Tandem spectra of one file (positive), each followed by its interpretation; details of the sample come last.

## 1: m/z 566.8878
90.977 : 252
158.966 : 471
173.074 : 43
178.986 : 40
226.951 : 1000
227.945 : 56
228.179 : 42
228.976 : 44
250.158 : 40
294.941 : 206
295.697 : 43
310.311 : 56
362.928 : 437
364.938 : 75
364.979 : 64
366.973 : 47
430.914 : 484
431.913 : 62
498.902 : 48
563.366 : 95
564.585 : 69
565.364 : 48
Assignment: Likely inorganic or metal-containing ion. Estimated probability 0.80. RT 607 s.

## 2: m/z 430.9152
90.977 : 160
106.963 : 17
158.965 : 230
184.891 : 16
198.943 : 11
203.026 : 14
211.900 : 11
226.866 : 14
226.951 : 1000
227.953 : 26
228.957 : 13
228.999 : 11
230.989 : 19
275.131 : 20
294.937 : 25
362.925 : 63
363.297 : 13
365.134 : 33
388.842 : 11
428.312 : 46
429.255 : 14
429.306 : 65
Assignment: Likely inorganic or metal-containing ion. Estimated probability 0.80. RT 607 s.

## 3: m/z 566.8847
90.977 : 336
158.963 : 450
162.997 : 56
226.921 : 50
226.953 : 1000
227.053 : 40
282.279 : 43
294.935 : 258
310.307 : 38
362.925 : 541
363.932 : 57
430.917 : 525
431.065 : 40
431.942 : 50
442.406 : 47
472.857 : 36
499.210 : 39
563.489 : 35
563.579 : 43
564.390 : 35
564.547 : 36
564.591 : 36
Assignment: Likely inorganic or metal-containing ion. Estimated probability 0.80. RT 601 s.

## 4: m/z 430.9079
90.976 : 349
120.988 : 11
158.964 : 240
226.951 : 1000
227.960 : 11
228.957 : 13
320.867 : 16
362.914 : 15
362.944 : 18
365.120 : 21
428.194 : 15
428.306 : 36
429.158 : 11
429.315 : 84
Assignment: Likely inorganic or metal-containing ion. Estimated probability 0.80. RT 624 s.

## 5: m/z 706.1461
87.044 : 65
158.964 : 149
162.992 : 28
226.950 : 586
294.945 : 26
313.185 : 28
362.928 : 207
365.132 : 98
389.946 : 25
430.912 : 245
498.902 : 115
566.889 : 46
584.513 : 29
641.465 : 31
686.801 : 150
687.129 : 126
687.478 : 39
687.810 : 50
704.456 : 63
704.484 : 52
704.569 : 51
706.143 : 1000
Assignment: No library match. Tentative formulas, best first: C27H31F2N3O15P+ (score 1.00, explains 59%). Top candidate: [M+H]+ of C27H30F2N3O15P. Assuming C27H31F2N3O15P+: assigned ions: 226.950 C3HFN2O7P+, 87.044 C4H7O2+. RT 624 s.

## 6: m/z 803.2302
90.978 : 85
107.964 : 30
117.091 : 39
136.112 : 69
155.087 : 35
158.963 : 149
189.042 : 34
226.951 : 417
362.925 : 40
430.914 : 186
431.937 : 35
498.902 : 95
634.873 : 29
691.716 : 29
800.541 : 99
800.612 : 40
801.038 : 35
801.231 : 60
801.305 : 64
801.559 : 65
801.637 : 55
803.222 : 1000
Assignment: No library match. No confident formula. Small ions: 136.112 C9H14N+, 117.091 C6H13O2+. RT 620 s.

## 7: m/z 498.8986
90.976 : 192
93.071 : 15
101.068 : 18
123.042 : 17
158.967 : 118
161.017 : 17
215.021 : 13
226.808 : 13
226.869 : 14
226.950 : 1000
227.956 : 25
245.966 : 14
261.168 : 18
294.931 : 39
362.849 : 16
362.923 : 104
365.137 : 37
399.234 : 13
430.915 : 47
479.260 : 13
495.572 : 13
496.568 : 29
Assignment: Likely inorganic or metal-containing ion. Estimated probability 0.80. RT 624 s.

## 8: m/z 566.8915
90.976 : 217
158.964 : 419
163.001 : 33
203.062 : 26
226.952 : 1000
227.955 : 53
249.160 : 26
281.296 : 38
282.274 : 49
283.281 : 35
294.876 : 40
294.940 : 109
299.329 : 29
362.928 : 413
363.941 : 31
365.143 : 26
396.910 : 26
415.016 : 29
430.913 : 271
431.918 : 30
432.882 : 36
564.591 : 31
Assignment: Likely inorganic or metal-containing ion. Estimated probability 0.80. RT 620 s.

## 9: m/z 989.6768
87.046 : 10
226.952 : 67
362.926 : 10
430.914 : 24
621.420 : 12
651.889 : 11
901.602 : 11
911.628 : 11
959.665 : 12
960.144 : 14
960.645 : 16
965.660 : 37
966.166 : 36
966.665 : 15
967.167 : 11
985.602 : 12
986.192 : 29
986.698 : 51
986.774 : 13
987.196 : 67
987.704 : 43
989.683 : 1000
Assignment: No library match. No confident formula. Losses from the precursor: CH2O to 959.665, C6H6 to 911.628. RT 600 s.

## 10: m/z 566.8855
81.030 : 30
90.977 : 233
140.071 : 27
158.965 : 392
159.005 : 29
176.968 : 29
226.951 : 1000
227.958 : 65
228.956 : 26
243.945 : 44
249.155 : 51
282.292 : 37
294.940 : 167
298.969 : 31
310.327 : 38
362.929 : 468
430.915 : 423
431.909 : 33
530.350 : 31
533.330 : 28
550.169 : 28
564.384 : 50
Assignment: Likely inorganic or metal-containing ion. Estimated probability 0.80. RT 621 s.

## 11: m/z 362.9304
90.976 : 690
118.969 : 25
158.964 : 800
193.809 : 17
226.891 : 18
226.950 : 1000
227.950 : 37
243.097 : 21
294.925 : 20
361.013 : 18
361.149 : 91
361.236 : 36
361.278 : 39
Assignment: Likely inorganic or metal-containing ion. Estimated probability 0.80. RT 606 s.

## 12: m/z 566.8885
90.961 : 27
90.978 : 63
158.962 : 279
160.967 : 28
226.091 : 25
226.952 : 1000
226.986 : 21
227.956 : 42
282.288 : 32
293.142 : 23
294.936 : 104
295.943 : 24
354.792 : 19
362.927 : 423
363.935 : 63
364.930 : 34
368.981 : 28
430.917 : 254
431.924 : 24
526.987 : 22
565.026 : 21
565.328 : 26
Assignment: Likely inorganic or metal-containing ion. Estimated probability 0.80. RT 622 s.

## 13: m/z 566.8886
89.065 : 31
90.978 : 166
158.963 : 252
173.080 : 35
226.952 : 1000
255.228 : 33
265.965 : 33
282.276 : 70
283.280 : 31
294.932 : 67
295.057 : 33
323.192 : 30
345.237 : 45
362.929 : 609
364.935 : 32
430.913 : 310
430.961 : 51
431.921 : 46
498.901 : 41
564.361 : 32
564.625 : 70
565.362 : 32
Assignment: Likely inorganic or metal-containing ion. Estimated probability 0.80. RT 603 s.

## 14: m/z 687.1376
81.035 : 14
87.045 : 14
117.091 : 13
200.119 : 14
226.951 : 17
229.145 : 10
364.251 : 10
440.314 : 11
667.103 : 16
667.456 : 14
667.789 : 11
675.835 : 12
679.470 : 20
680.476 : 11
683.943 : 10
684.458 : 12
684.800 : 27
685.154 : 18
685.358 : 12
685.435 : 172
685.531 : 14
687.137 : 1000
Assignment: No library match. No confident formula. Small ions: 117.091 C6H13O2+, 87.045 C4H7O2+. RT 612 s.

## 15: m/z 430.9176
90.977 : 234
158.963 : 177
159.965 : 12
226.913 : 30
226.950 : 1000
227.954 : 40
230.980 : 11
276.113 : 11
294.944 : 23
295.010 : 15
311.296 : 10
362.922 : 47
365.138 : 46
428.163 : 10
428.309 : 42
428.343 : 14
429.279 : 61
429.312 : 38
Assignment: Likely inorganic or metal-containing ion. Estimated probability 0.80. RT 625 s.

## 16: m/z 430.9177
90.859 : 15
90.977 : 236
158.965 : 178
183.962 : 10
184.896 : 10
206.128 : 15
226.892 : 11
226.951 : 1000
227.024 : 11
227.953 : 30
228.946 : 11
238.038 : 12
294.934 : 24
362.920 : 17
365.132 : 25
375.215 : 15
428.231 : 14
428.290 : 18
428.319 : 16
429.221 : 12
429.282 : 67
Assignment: Likely inorganic or metal-containing ion. Estimated probability 0.80. RT 606 s.

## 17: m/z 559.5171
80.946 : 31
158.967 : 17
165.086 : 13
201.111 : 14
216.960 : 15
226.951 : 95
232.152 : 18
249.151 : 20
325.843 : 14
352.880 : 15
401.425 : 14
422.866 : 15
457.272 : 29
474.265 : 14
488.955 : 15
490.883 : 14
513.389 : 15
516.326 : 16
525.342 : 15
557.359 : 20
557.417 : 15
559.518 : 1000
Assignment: Composition C34H68N2NaO2+; not identified further. Another ion of the same compound would help confirm this. RT 624 s.

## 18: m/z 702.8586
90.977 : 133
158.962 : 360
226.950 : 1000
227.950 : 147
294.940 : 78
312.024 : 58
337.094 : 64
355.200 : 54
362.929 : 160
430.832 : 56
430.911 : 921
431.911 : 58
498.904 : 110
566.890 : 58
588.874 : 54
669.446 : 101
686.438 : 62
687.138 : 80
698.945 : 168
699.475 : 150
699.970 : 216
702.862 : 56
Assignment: Likely salt cluster ion: C10H6O16F6Na9+. This scan alone may not settle the call. Estimated probability 0.57. RT 618 s.

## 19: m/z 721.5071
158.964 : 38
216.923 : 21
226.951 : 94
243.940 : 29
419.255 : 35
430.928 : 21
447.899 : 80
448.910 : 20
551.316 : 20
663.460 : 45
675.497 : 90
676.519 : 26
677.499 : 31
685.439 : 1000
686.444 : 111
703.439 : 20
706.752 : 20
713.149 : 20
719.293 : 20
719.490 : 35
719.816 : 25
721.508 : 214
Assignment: Best ion formula, uncertain: C44H70N2O4P+. Another ion of the same compound would help confirm this. Much of the strong signal is not assigned to this ion. RT 614 s.

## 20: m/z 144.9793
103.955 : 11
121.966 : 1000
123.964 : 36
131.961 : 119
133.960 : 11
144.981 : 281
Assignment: Likely inorganic or metal-containing ion. Estimated probability 0.80. RT 624 s.

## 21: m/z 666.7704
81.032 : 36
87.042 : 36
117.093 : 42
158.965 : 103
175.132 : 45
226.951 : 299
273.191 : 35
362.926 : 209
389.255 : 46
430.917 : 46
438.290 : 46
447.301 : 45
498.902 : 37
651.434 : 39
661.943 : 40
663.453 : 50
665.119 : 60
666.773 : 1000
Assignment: Likely inorganic or metal-containing ion. Estimated probability 0.80. RT 600 s.

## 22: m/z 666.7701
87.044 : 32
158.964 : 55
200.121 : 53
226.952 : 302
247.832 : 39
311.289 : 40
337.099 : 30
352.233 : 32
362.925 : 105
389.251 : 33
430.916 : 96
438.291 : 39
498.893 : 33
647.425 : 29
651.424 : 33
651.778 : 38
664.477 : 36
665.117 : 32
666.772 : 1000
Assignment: Likely inorganic or metal-containing ion. Estimated probability 0.80. RT 602 s.

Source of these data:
Organism or sample type: Homo sapiens
Acquired on: maXis
Material: feces
Title: Danone fermentation study
